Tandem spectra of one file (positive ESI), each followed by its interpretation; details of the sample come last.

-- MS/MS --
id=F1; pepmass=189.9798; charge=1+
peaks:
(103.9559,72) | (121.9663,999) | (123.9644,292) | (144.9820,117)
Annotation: Reads as inorganic or metal-containing ion. Elutes at 34 s.

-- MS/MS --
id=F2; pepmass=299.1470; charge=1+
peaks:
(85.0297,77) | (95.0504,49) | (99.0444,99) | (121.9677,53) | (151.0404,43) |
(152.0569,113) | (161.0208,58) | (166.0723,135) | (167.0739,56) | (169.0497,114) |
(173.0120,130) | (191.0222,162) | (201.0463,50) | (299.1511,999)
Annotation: Low-mass fragments fit 166.0723 C6H8N5O+, 99.0444 C5H7O2+. Elutes at 33 s.

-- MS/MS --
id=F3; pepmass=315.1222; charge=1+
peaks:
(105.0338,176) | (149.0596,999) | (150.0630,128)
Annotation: Likely Diethylene glycol dibenzoate, O=C(OCCOCCOC(=O)c1ccccc1)c1ccccc1 or a close isomer (C18H18O5, [M+H]+). Elutes at 30 s.
Candidates for C18H18O5 [M+H]+, with the chance of each: Diethylene glycol dibenzoate, O=C(OCCOCCOC(=O)c1ccccc1)c1ccccc1, p=0.42 | not listed, p=0.58
Peak formulas, by exact mass: 105.0338 C7H5O+ | 149.0596 C9H9O2+

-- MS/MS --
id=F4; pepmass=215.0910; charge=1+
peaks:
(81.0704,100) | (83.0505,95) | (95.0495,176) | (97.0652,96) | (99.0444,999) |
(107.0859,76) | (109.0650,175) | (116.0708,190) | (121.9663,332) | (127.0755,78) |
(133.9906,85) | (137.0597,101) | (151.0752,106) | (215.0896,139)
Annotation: Tentative composition C10H15O5+. Another ion of the same compound would help confirm this. Elutes at 32 s.
Peak formulas, by exact mass: 81.0704 C6H9+ | 95.0495 C6H7O+ | 97.0652 C6H9O+ | 99.0444 C5H7O2+ | 107.0859 C8H11+ | 109.0650 C7H9O+ | 127.0755 C7H11O2+ | 137.0597 C8H9O2+ | 151.0752 C9H11O2+ | 215.0896 C10H15O5+ (precursor)

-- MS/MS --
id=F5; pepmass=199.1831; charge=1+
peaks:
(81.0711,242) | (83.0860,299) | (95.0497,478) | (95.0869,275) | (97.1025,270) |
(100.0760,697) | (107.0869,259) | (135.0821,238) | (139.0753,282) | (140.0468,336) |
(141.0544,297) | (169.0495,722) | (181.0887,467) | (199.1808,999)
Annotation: No confident match or formula. Elutes at 30 s.

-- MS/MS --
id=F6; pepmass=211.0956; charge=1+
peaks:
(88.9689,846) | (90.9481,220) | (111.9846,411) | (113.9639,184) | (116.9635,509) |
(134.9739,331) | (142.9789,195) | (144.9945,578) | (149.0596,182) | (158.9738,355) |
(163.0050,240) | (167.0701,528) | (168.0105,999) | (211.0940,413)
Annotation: Tentative composition C11H15O4+. A better scan would help confirm this. Some main peaks are unassigned, so the spectrum may be mixed. Elutes at 32 s.

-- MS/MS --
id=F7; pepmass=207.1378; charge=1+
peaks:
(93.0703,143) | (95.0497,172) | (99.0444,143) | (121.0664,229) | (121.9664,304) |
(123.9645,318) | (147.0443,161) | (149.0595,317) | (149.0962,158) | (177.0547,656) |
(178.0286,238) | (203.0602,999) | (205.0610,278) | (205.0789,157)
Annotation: Likely formula C13H18O2 ([M+H]+, ion C13H19O2+). Some main peaks are unassigned, so the spectrum may be mixed. Elutes at 31 s.

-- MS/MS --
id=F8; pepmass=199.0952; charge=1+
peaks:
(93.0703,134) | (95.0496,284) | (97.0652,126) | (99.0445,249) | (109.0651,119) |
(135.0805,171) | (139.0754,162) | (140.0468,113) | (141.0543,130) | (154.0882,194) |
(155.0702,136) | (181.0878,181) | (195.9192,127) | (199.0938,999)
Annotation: Neutral losses: C2H4O2 to 139.0754. Low-mass fragments fit 155.0702 C8H11O3+, 109.0651 C7H9O+, 99.0445 C5H7O2+, 97.0652 C6H9O+, 95.0496 C6H7O+, 93.0703 C7H9+. Elutes at 31 s.

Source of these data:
Source given for the study: drinking fountain
Acquired on: Q Exactive
Preparation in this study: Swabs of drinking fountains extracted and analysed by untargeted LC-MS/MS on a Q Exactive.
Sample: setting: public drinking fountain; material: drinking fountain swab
Data set: Wide MS Course Human Habitat Group 5
Keywords: Metabolomics, Meta-metabolimcs
